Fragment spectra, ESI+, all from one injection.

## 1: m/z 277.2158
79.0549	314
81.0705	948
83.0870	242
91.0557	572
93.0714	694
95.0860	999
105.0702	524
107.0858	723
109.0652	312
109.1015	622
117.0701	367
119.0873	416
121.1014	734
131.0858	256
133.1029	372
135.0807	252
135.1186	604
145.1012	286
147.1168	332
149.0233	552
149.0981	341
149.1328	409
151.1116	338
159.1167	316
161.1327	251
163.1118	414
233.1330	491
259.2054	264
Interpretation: Losses from the precursor: H2O to 259.2054. Formula candidates: C18H29O2+ (61% of fragment height). If C18H29O2+: fragments: 121.1014 C9H13+, 107.0858 C8H11+, 95.0860 C7H11+, 81.0705 C6H9+. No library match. It comes off at 4.8 min.

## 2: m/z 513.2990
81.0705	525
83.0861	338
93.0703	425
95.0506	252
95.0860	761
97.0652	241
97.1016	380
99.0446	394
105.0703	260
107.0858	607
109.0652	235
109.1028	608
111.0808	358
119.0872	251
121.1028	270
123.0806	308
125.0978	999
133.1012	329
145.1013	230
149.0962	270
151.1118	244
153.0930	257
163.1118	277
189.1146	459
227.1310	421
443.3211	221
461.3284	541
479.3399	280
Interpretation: Small ions: 107.0858 C8H11+, 95.0860 C7H11+, 81.0705 C6H9+. No confident formula. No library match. It comes off at 4.8 min.

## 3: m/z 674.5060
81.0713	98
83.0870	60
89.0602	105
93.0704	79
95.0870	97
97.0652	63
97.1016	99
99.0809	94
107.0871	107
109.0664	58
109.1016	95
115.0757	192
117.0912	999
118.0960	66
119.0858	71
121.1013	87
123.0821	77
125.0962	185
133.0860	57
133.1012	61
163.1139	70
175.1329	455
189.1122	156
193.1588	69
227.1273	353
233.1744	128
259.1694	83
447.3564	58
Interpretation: Tentatively PPG (11), CC(O)COC(C)COC(C)COC(C)COC(C)COC(C)COC(C)COC(C)COC(C)COC(C)COC(C)CO (C33H68O12, [M+NH4]+). Class: Organooxygen compounds. A better scan would help confirm this. It comes off at 4.8 min.
Chance of each structure for C33H68O12 [M+NH4]+: PPG (11), CC(O)COC(C)COC(C)COC(C)COC(C)COC(C)COC(C)COC(C)COC(C)COC(C)COC(C)CO, p=65%; something else, p=35%

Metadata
Listed for the study as a whole: Homo sapiens, environmental samples
Mass spectrometer: Orbitrap (Q-Exactive)
Preparation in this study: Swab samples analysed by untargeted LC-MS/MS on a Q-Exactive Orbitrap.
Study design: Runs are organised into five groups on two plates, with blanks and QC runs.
Material: swab
